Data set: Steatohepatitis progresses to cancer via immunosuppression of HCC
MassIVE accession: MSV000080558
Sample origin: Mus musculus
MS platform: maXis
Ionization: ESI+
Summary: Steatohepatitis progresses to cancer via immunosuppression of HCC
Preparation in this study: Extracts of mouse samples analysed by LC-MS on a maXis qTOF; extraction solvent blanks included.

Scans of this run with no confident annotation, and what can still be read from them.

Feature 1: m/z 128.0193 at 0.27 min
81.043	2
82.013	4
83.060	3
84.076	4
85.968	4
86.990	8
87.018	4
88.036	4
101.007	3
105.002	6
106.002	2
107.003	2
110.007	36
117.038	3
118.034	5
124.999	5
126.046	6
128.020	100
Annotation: Neutral losses: CH2O2 to 82.013.

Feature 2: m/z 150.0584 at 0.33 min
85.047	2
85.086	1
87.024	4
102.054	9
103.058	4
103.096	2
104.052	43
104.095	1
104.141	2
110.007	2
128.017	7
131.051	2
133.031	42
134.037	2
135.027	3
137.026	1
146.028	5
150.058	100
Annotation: [M+H]+ of C5H11NO2S, probably Methionine, CSCCC(N)C(=O)O. A better scan would help confirm this. Estimated probability 0.85.
Peaks:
- 102.054 C4H8NO2+ loss of CH4S
- 104.052 C4H10NS+ loss of CH2O2
- 133.031 C5H9O2S+ loss of NH3
- 150.058 C5H12NO2S+ (precursor)
Possible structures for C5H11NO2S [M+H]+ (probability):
- Methionine, CSCCC(N)C(=O)O 0.85
- other 0.15

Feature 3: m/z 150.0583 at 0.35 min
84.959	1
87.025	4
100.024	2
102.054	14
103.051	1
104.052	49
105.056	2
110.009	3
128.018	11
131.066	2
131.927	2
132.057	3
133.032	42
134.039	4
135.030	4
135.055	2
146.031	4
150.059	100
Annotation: [M+H]+ of C5H11NO2S, probably Methionine, CSCCC(N)C(=O)O. A better scan would help confirm this. Estimated probability 0.85.
Peaks:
- 87.025 C4H7S+ loss of CH5NO2
- 102.054 C4H8NO2+ loss of CH4S
- 104.052 C4H10NS+ loss of CH2O2
- 133.032 C5H9O2S+ loss of NH3
- 150.059 C5H12NO2S+ (precursor)
Possible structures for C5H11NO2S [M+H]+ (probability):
- Methionine, CSCCC(N)C(=O)O 0.85
- other 0.15

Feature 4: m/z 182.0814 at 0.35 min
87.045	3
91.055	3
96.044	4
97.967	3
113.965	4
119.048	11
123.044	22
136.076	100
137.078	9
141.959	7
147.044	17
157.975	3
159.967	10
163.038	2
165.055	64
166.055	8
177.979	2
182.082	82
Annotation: [M+H]+ of C9H11NO3, probably Tyrosine, NC(Cc1ccc(O)cc1)C(=O)O. Likely class: Carboxylic acids and derivatives. Estimated probability 0.88.
Peaks:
- 119.048 C8H7O+ loss of CH5NO2
- 123.044 C7H7O2+ loss of C2H5NO
- 136.076 C8H10NO+ tyrosine immonium
- 147.044 C9H7O2+ loss of H2O + NH3
- 165.055 C9H9O3+ loss of NH3
- 182.082 C9H12NO3+ (precursor)
Possible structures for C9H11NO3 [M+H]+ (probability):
- Tyrosine, NC(Cc1ccc(O)cc1)C(=O)O 0.88
- other 0.12

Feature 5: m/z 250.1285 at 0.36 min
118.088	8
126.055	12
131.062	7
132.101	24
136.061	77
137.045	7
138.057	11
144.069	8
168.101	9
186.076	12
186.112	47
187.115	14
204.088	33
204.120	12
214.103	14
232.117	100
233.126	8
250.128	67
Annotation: C10H20NO6+; most likely C10H19NO6 as [M+H]+. No structure assigned. A better scan would help confirm this. Estimated probability 0.76.
Peaks:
- 126.055 C6H8NO2+
- 132.101 C6H14NO2+
- 136.061 C4H10NO4+
- 186.076 C8H12NO4+ loss of C2H8O2
- 186.112 C9H16NO3+ loss of CH2O2 + H2O
- 232.117 C10H18NO5+ loss of H2O
- 250.128 C10H20NO6+ (precursor)
Possible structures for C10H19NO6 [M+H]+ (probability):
- CCOC1OC(CO)C(O)C(O)C1NC(C)=O 0.27
- COC1OC(CO)C(O)C(OC)C1NC(C)=O 0.06
- other 0.67

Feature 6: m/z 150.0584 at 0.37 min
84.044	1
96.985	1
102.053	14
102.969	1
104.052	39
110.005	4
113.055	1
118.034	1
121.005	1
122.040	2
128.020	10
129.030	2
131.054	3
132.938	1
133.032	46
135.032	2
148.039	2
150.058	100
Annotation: [M+H]+ of C5H11NO2S, probably Methionine, CSCCC(N)C(=O)O. A better scan would help confirm this. Estimated probability 0.85.
Peaks:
- 104.052 C4H10NS+ loss of CH2O2
- 133.032 C5H9O2S+ loss of NH3
- 150.058 C5H12NO2S+ (precursor)
Possible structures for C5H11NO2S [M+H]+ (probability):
- Methionine, CSCCC(N)C(=O)O 0.85
- other 0.15

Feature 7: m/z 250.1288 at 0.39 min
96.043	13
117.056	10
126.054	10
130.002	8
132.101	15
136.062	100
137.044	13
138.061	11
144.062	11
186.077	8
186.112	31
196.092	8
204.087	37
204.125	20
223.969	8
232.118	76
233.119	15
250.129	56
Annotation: Tentative composition C10H20NO6+. A better scan would help confirm this. Estimated probability 0.76.
Peaks:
- 96.043 C5H6NO+
- 132.101 C6H14NO2+
- 137.044 C4H9O5+
- 186.077 C8H12NO4+ loss of C2H8O2
- 186.112 C9H16NO3+ loss of CH2O2 + H2O
- 204.087 C8H14NO5+ loss of C2H6O
- 232.118 C10H18NO5+ loss of H2O
- 250.129 C10H20NO6+ (precursor)

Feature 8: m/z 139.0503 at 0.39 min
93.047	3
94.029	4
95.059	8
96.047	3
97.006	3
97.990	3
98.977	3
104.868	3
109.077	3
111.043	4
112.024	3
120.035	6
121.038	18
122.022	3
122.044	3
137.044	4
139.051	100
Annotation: C6H7N2O2+; most likely C6H6N2O2 as [M+H]+. No structure assigned.
